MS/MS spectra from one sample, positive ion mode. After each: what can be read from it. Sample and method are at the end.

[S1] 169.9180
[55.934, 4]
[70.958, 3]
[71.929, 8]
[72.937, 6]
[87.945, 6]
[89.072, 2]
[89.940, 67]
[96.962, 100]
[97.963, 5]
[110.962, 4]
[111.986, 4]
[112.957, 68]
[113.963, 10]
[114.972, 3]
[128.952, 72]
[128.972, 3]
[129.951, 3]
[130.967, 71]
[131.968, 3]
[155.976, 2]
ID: Likely inorganic or metal-containing ion. Estimated probability 0.80. RT 733 s.

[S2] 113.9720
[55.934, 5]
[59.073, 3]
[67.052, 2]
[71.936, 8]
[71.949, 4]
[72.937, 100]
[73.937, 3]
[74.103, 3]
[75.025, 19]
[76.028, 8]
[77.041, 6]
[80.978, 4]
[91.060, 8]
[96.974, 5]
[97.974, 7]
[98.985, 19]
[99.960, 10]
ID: Likely inorganic or metal-containing ion. Estimated probability 0.80. RT 760 s.

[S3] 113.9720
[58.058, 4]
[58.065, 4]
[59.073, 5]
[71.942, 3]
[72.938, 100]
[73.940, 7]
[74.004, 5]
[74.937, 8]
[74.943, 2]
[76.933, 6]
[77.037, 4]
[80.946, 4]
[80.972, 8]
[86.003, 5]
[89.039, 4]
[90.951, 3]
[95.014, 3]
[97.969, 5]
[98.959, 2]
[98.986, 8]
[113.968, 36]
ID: Likely inorganic or metal-containing ion. Estimated probability 0.80. RT 764 s.

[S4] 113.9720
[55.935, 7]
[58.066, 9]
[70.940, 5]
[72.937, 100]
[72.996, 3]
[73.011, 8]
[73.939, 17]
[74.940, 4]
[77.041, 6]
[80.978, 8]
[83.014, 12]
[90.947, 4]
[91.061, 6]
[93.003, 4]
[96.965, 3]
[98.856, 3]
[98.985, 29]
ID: Likely inorganic or metal-containing ion. Estimated probability 0.80. RT 757 s.

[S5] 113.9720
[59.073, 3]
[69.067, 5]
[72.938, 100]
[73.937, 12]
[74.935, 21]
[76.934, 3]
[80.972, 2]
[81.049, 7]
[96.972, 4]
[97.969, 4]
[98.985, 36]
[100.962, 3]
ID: Likely inorganic or metal-containing ion. Estimated probability 0.80. RT 752 s.

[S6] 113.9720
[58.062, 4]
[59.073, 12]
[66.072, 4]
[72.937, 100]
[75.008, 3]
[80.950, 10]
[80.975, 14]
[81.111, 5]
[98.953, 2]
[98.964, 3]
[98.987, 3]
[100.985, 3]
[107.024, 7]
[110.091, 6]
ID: Likely inorganic or metal-containing ion. A better scan would help confirm this. Estimated probability 0.78. RT 753 s.

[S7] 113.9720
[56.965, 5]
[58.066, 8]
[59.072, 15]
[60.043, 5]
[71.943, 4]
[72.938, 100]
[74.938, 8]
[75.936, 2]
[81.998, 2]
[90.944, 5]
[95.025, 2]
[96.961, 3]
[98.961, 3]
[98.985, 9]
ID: Likely inorganic or metal-containing ion. Estimated probability 0.80. RT 768 s.

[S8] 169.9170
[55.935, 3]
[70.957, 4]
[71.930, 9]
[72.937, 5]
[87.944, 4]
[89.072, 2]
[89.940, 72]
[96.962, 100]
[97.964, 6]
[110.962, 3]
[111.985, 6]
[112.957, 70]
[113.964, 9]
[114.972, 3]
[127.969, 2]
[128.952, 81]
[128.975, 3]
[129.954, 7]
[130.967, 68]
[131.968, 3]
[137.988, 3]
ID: Likely inorganic or metal-containing ion. Estimated probability 0.80. RT 734 s.

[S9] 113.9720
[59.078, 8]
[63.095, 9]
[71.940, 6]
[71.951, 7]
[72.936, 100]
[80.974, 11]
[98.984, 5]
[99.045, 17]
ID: Likely inorganic or metal-containing ion. Estimated probability 0.65. RT 759 s.

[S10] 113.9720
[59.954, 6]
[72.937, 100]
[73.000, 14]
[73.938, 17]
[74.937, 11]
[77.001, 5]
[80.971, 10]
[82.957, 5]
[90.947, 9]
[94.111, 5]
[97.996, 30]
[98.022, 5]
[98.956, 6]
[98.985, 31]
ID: Likely inorganic or metal-containing ion. Estimated probability 0.80. RT 762 s.

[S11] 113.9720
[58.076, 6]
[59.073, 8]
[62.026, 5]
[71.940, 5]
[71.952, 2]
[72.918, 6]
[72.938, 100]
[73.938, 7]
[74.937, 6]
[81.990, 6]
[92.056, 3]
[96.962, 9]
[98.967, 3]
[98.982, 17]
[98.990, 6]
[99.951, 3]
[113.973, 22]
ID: Likely inorganic or metal-containing ion. Estimated probability 0.80. RT 766 s.

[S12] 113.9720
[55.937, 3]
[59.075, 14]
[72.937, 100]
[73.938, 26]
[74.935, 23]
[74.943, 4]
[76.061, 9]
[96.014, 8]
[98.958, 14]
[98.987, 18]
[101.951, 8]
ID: Likely inorganic or metal-containing ion. Estimated probability 0.80. RT 758 s.

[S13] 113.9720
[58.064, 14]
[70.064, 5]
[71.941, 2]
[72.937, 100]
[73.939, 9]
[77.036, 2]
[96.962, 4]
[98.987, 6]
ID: Likely inorganic or metal-containing ion. Estimated probability 0.80. RT 767 s.

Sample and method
Sample origin: Camellia sinensis
Material: green tea
Dataset: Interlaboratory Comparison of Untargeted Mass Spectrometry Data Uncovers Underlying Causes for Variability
